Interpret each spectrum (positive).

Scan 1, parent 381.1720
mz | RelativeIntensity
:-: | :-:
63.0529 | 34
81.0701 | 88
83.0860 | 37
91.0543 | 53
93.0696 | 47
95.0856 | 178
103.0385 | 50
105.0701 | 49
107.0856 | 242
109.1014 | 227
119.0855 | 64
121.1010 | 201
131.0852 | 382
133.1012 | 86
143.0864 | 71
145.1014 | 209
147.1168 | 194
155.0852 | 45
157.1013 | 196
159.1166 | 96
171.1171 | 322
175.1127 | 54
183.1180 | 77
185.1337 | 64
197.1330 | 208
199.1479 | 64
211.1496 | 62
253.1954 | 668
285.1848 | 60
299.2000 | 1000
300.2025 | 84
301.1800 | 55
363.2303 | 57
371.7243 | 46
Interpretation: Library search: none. Formula candidates: C20H29O5S+ (score 0.60, explains 97%). If C20H29O5S+: fragment formulas: 301.1800 C19H25O3+, 299.2000 C20H27O2+, 285.1848 C19H25O2+, 253.1954 C19H25+, 199.1479 C15H19+, 197.1330 C15H17+, 183.1180 C14H15+, 175.1127 C12H15O+, 171.1171 C13H15+, 159.1166 C12H15+, 157.1013 C12H13+, 155.0852 C12H11+, 147.1168 C11H15+, 145.1014 C11H13+, 143.0864 C11H11+, 133.1012 C10H13+, 131.0852 C10H11+, 121.1010 C9H13+, 119.0855 C9H11+, 109.1014 C8H13+, 107.0856 C8H11+, 105.0701 C8H9+, 103.0385 C4H7O3+, 95.0856 C7H11+, 93.0696 C7H9+, 91.0543 C7H7+, 81.0701 C6H9+. Elutes at 4.2 min.

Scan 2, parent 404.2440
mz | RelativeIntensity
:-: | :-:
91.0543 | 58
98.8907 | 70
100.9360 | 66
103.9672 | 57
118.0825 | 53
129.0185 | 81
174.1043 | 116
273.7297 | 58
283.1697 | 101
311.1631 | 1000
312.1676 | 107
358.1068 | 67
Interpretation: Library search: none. Formula candidates: C23H34NO5+ (score 0.25, explains 55%). Small ions: 91.0543 C7H7+. Elutes at 5.7 min.

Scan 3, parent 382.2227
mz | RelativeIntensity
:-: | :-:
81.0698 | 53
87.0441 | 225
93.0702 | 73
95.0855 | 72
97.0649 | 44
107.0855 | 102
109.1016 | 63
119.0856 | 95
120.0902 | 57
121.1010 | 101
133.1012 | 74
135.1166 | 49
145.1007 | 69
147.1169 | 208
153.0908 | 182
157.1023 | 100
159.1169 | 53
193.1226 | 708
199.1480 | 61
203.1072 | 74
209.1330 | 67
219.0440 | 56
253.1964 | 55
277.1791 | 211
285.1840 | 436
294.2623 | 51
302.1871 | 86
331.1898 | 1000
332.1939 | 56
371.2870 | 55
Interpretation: C20H32NO6+; most likely C20H28O6 as [M+NH4]+. No structure assigned. (p = 0.79). Elutes at 4.8 min.
Annotated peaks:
81.0698: C6H9+
87.0441: C4H7O2+
93.0702: C7H9+
95.0855: C7H11+
97.0649: C6H9O+
107.0855: C8H11+
109.1016: C8H13+
119.0856: C9H11+
121.1010: C9H13+
133.1012: C10H13+
135.1166: C10H15+
145.1007: C11H13+
147.1169: C11H15+
153.0908: C9H13O2+
157.1023: C12H13+
159.1169: C12H15+
193.1226: C12H17O2+
199.1480: C15H19+
203.1072: C13H15O2+
209.1330: C16H17+
253.1964: C19H25+
277.1791: C17H25O3+
285.1840: C19H25O2+

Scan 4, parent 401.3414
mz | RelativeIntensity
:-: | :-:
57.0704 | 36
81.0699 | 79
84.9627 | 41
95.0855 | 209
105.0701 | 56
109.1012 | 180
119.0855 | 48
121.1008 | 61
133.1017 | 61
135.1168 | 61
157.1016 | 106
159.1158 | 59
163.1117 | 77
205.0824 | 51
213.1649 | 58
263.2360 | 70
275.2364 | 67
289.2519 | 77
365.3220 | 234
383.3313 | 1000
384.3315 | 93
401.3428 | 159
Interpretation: [M+H]+ of C27H44O2; a weak lead is 7-Oxocholesterol, CC(C)CCCC(C)C1CCC2C3C(=O)C=C4CC(O)CCC4(C)C3CCC12C or something close to it. Likely class: Steroids and steroid derivatives. (p = 0.54). Elutes at 7.1 min.
Annotated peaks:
81.0699: C6H9+
95.0855: C7H11+
105.0701: C8H9+
109.1012: C8H13+
119.0855: C9H11+
121.1008: C9H13+
133.1017: C10H13+
135.1168: C10H15+
157.1016: C12H13+
163.1117: C11H15O+
213.1649: C16H21+
263.2360: C18H31O+
275.2364: C19H31O+
289.2519: C20H33O+
365.3220: C27H41+
383.3313: C27H43O+
401.3428: C27H45O2+ precursor
Possible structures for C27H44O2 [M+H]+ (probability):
15% 7-Oxocholesterol, CC(C)CCCC(C)C1CCC2C3C(=O)C=C4CC(O)CCC4(C)C3CCC12C
12% alfacalcidol, C=C1C(=CC=C2CCCC3(C)C2CCC3C(C)CCCC(C)C)CC(O)CC1O
6% cholesta-5,7-dien-3beta,25-diol, CC(CCCC(C)(C)O)C1CCC2C3=CC=C4CC(O)CCC4(C)C3CCC21C
4% C=C1CCC(O)CC1=CC=C1CC(O)CC2(C)C1CCC2C(C)CCCC(C)C
4% cholesta-5,7-dien-3beta,4beta-diol, CC(C)CCCC(C)C1CCC2C3=CC=C4C(O)C(O)CCC4(C)C3CCC21C
59% none of these

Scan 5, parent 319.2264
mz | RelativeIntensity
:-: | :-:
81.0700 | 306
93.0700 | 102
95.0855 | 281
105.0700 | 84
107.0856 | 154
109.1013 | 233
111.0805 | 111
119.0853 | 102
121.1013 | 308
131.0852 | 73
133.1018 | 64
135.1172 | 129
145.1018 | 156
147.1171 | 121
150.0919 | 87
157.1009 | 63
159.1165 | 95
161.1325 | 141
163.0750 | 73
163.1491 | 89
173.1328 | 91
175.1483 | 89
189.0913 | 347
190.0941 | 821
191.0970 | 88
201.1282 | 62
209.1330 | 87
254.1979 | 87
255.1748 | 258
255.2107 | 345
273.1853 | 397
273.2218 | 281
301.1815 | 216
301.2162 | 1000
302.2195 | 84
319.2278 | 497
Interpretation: C20H31O3+; most likely C20H30O3 as [M+H]+. No structure assigned. (p = 0.82). Elutes at 4.4 min.
Annotated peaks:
81.0700: C6H9+
93.0700: C7H9+
95.0855: C7H11+
105.0700: C8H9+
107.0856: C8H11+
109.1013: C8H13+
111.0805: C7H11O+
119.0853: C9H11+
121.1013: C9H13+
131.0852: C10H11+
133.1018: C10H13+
135.1172: C10H15+
145.1018: C11H13+
147.1171: C11H15+
157.1009: C12H13+
159.1165: C12H15+
161.1325: C12H17+
163.0750: C10H11O2+
163.1491: C12H19+
173.1328: C13H17+
175.1483: C13H19+
189.0913: C12H13O2+
201.1282: C14H17O+
255.1748: C18H23O+
255.2107: C19H27+
273.1853: C18H25O2+
273.2218: C19H29O+
301.2162: C20H29O2+
319.2278: C20H31O3+ precursor
Possible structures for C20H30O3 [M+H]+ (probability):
7% 7alpha-Hydroxykaur-16-en-19-oic acid, C=C1CC23CC1CCC2C1(C)CCCC(C)(C(=O)O)C1CC3O
4% Isosteviol, CC12CCC3C(CCC4C(C)(C(=O)O)CCCC34C)(CC1=O)C2
89% none of these

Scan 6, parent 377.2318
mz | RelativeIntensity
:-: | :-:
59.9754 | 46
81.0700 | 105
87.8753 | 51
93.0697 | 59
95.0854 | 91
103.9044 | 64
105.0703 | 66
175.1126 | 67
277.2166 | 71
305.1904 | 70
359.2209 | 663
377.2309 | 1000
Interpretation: [M+H]+ of C22H32O5; a weak lead is 17-hydroxy-E4-neuroprostane, CCC=CCC(O)C=CC1C(O)CC(=O)C1CC=CCC=CCCC(=O)O or something close to it. (p = 0.66). Elutes at 4.7 min.
Annotated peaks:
81.0700: C6H9+
93.0697: C7H9+
95.0854: C7H11+
105.0703: C8H9+
175.1126: C12H15O+
277.2166: C18H29O2+
305.1904: C22H25O+
359.2209: C22H31O4+
377.2309: C22H33O5+ precursor
Possible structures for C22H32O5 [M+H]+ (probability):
23% 17-hydroxy-E4-neuroprostane, CCC=CCC(O)C=CC1C(O)CC(=O)C1CC=CCC=CCCC(=O)O
8% 13-epi-13-D4t-NeuroP, CCC1C(=O)CC(O)C1C=CC(O)CC=CCC=CCC=CCCC(=O)O
7% 20-epi-20-E4t-NeuroP, CCC(O)C=CC1C(O)CC(=O)C1CC=CCC=CCC=CCCC(=O)O
7% CCC=CCC1C(=O)CC(O)C1C=CC(O)CC=CCC=CCCC(=O)O
5% CCC=CCC=CCC1C(=O)CC(O)C1C=CC(O)CC=CCCC(=O)O
50% none of these

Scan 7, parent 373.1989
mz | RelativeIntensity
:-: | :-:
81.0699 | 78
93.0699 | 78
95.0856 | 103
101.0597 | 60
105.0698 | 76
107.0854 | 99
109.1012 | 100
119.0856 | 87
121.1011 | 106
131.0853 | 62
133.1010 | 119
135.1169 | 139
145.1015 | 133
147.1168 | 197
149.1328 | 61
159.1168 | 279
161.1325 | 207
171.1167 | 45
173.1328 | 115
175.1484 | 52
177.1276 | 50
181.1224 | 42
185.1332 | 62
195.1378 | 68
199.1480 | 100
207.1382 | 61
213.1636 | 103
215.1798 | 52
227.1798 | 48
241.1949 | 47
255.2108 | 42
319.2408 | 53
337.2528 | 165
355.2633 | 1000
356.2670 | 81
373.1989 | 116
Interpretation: C20H30NaO5+; most likely C20H30O5 as [M+Na]+. No structure assigned. (p = 0.75). Elutes at 4.8 min.
Annotated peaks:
81.0699: C6H9+
93.0699: C7H9+
95.0856: C7H11+
101.0597: C5H9O2+
105.0698: C8H9+
107.0854: C8H11+
109.1012: C8H13+
119.0856: C9H11+
121.1011: C9H13+
131.0853: C10H11+
133.1010: C10H13+
135.1169: C10H15+
145.1015: C11H13+
147.1168: C11H15+
149.1328: C11H17+
159.1168: C12H15+
161.1325: C12H17+
171.1167: C13H15+
173.1328: C13H17+
175.1484: C13H19+
177.1276: C12H17O+
181.1224: C11H17O2+
185.1332: C14H17+
195.1378: C12H19O2+
199.1480: C15H19+
207.1382: C13H19O2+
213.1636: C16H21+
215.1798: C16H23+
227.1798: C17H23+
241.1949: C18H25+
255.2108: C19H27+
373.1989: C20H30NaO5+ precursor

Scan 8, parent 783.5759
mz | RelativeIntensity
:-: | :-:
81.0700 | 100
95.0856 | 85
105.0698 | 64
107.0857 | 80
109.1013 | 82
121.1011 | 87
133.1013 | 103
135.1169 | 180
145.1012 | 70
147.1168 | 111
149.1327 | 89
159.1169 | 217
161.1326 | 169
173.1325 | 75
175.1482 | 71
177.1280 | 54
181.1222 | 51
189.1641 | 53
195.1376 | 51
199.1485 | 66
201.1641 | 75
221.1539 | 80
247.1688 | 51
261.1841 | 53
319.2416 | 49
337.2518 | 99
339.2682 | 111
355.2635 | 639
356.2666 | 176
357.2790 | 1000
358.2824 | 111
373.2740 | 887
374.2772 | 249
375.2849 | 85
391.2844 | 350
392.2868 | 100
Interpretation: Tentative composition C48H79O8+. This ion alone may not settle the call. (p = 0.75). Elutes at 5.3 min.
Annotated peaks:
81.0700: C6H9+
95.0856: C7H11+
105.0698: C8H9+
107.0857: C8H11+
109.1013: C8H13+
121.1011: C9H13+
133.1013: C10H13+
135.1169: C10H15+
145.1012: C11H13+
147.1168: C11H15+
149.1327: C11H17+
159.1169: C12H15+
161.1326: C12H17+
173.1325: C13H17+
175.1482: C13H19+
177.1280: C12H17O+
181.1222: C11H17O2+
189.1641: C14H21+
195.1376: C12H19O2+
199.1485: C15H19+
201.1641: C15H21+
221.1539: C14H21O2+
247.1688: C16H23O2+
261.1841: C17H25O2+
319.2416: C24H31+
337.2518: C24H33O+
339.2682: C24H35O+
355.2635: C24H35O2+
357.2790: C24H37O2+
373.2740: C24H37O3+
391.2844: C24H39O4+

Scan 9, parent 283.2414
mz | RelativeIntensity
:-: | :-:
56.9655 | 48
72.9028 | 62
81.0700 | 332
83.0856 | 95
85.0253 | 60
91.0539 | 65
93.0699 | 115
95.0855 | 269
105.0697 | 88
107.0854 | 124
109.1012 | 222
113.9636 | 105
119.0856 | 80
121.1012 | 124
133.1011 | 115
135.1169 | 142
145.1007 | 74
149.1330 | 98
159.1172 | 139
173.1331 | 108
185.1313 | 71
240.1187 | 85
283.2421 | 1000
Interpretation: Tentative composition C21H31+. (p = 0.78). Elutes at 5.1 min.
Annotated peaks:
81.0700: C6H9+
83.0856: C6H11+
91.0539: C7H7+
93.0699: C7H9+
95.0855: C7H11+
105.0697: C8H9+
107.0854: C8H11+
109.1012: C8H13+
119.0856: C9H11+
121.1012: C9H13+
133.1011: C10H13+
135.1169: C10H15+
145.1007: C11H13+
149.1330: C11H17+
159.1172: C12H15+
173.1331: C13H17+
283.2421: C21H31+ precursor
Possible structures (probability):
8% CC=C1CCC2C3CC=C4C=CCCC4(C)C3CCC12C as [M+H]+
5% C=CC1CCC2C3CCC4=C=CCCC4(C)C3CCC12C as [M+H]+
5% 5alpha-Pregn-2-en-20-one, CC(=O)C1CCC2C3CCC4CC=CCC4(C)C3CCC12C as [M+H-H2O]+
82% none of these

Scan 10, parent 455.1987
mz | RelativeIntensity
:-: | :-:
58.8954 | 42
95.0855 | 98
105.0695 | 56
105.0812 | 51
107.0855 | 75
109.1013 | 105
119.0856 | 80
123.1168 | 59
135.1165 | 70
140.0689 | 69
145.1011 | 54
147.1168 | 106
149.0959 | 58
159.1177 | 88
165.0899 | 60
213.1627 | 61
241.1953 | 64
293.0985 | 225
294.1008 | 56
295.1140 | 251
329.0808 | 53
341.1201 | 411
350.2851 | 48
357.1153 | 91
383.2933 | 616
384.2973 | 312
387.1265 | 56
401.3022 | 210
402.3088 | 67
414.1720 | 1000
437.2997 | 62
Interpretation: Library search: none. No formula scored well. Small ions: 159.1177 C12H15+, 147.1168 C11H15+, 145.1011 C11H13+, 135.1165 C10H15+, 123.1168 C9H15+, 119.0856 C9H11+, 109.1013 C8H13+, 107.0855 C8H11+, 105.0695 C8H9+, 95.0855 C7H11+. Elutes at 5.6 min.

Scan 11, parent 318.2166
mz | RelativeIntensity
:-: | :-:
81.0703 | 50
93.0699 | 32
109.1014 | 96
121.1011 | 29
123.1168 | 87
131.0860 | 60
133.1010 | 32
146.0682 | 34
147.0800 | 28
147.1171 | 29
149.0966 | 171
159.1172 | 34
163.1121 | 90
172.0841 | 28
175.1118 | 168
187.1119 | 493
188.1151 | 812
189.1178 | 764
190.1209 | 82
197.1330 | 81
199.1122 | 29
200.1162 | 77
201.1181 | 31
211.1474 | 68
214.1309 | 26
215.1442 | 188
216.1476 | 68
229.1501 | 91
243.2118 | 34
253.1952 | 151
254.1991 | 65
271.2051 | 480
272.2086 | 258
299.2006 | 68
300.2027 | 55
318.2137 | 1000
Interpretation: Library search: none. No formula scored well. Small ions: 163.1121 C11H15O+, 149.0966 C10H13O+, 131.0860 C10H11+, 123.1168 C9H15+, 109.1014 C8H13+, 81.0703 C6H9+. Elutes at 6.0 min.

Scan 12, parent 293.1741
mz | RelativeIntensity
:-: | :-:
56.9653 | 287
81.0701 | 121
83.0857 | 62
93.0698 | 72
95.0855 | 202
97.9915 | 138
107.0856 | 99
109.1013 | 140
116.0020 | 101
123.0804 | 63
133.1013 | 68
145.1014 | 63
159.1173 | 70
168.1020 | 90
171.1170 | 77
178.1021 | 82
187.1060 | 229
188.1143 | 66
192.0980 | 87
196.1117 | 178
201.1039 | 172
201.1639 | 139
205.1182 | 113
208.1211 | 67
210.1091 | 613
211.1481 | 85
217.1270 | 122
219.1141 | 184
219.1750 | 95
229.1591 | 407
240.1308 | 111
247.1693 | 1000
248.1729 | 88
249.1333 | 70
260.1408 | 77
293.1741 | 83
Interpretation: C17H25O4+; most likely C17H24O4 as [M+H]+. No structure assigned. Much of the strong signal is not assigned to this ion. Elutes at 4.0 min.

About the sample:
Source: Rattus norvegicus
Mass spectrometer: maXis
Sample: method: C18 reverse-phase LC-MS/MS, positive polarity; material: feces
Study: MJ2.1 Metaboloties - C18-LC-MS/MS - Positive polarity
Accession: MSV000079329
